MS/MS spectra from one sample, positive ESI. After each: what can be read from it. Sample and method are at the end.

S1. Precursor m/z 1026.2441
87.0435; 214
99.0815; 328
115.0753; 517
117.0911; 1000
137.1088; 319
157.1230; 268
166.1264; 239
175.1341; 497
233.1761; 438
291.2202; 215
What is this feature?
Small ions: 157.1230 C9H17O2+, 99.0815 C6H11O+. No confident formula. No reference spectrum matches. Retention 9.3 min.

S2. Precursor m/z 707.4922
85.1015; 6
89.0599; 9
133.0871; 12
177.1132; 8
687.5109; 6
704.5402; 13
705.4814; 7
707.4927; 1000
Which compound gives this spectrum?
Best ion formula, uncertain: C35H72NaO12+. Retention 5.9 min.
Chance of each structure for C35H72O12 [M+Na]+: CCCCCCCCCCCCCOCCOCCOCCOCCOCCOCCOCCOCCOCCOCCOCCO: 0.43; not listed: 0.57
Peak assignments: 707.4927 C35H72NaO12+ (precursor); 177.1132 C8H17O4+; 133.0871 C6H13O3+; 89.0599 C4H9O2+; 85.1015 C6H13+

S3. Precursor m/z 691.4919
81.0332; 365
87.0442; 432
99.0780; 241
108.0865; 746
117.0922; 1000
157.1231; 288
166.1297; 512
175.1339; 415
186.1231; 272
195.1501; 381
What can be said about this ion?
Small ions: 157.1231 C9H17O2+, 87.0442 C4H7O2+. No confident formula. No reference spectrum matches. Retention 8.9 min.

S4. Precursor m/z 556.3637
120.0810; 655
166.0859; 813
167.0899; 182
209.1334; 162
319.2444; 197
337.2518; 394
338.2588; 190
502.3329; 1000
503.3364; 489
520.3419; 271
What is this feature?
[M+H]+ of C33H49NO6; a weak lead is Phe-CA, CC(CCC(=O)NC(Cc1ccccc1)C(=O)O)C1CCC2C3C(O)CC4CC(O)CCC4(C)C3CC(O)C12C or something close to it. This scan alone may not settle the call. Retention 4.2 min.
Chance of each structure for C33H49NO6 [M+H]+: Phe-CA, CC(CCC(=O)NC(Cc1ccccc1)C(=O)O)C1CCC2C3C(O)CC4CC(O)CCC4(C)C3CC(O)C12C: 0.22; COC(=O)C(NC(=O)CCC(C)C1CCC2C3C(O)CC4CC(O)CCC4(C)C3CC(O)C12C)c1ccccc1: 0.03; not listed: 0.75
Peak assignments: 520.3419 C33H46NO4+; 502.3329 C33H44NO3+; 319.2444 C24H31+; 209.1334 C16H17+; 166.0859 C9H12NO2+; 120.0810 C8H10N+

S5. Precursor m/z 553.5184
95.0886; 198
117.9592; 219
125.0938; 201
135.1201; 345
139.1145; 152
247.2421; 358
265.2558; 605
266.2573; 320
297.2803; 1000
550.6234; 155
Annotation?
Best ion formula, uncertain: C35H69O4+. This scan alone may not settle the call. Some main peaks are unassigned, so the spectrum may be mixed. Retention 8.3 min.

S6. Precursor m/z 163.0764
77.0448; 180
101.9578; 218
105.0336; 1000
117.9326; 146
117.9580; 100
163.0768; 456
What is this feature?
Ion C10H11O2+, likely [M+H]+ of C10H10O2; structure open. Retention 6.7 min.
Chance of each structure for C10H10O2 [M+H]+: Benzoylacetone, CC(=O)CC(=O)c1ccccc1: 0.30; Allyl benzoate, C=CCOC(=O)c1ccccc1: 0.07; 1-(7-methoxycyclohepta-1,3,4,6-tetraen-1-yl)ethanone, COC1=CC=C=CC=C1C(C)=O: 0.03; not listed: 0.60
Peak assignments: 163.0768 C10H11O2+ (precursor); 105.0336 C7H5O+

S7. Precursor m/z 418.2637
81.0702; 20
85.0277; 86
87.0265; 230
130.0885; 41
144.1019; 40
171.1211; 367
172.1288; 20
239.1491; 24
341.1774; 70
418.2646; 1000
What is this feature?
Formula candidates: C21H40NO5S+ (68% of fragment height). If right, neutral C21H39NO5S, [M+H]+. If C21H40NO5S+: fragments: 341.1774 C18H29O4S+, 171.1211 C10H19S+, 144.1019 C7H14NO2+, 87.0265 C4H7S+, 85.0277 C4H5O2+, 81.0702 C6H9+. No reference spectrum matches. Retention 3.7 min.

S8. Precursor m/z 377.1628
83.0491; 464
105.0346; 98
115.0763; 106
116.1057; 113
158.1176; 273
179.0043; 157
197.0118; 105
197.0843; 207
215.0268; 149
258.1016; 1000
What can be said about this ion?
Small ions: 115.0763 C6H11O2+. No confident formula. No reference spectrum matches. Retention 3.6 min.

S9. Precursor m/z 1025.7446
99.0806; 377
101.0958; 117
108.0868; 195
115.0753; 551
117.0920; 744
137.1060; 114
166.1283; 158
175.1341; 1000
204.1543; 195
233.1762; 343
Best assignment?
Small ions: 117.0920 C6H13O2+, 99.0806 C6H11O+. No confident formula. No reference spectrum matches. Retention 9.3 min.

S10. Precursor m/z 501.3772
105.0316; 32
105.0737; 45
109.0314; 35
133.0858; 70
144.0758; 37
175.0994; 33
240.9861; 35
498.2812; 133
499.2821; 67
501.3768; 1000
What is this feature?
No confident formula. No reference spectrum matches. Retention 6.4 min.

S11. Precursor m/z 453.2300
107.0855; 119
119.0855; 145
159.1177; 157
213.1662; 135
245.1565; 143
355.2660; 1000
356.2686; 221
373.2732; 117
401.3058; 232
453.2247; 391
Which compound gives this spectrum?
Losses from the precursor: SO3 to 373.2732. Small ions: 159.1177 C12H15+, 119.0855 C9H11+, 107.0855 C8H11+. No confident formula. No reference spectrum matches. Retention 3.5 min.

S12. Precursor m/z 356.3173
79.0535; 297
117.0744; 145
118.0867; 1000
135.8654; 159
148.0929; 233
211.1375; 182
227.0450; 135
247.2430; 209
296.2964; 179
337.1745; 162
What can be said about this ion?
The ion is C21H42NO3+. Some main peaks are unassigned, so the spectrum may be mixed. Retention 6.9 min.

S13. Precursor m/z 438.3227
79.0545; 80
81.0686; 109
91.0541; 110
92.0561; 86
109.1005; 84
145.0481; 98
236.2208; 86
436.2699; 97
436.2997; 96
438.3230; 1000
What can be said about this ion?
Best ion formula, uncertain: C25H44NO5+. Retention 4.5 min.

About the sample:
Source: Homo sapiens
MS platform: maXis
Cesarean delivery: No
Clinical group: rotavirus vaccine non-responder
Material: stool
Treatment: antibiotic use: <1 month
Extract: 90% ethanol
Dataset: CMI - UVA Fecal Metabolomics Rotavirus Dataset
Tags: CMI, GNPS, Fecal, Metabolomics
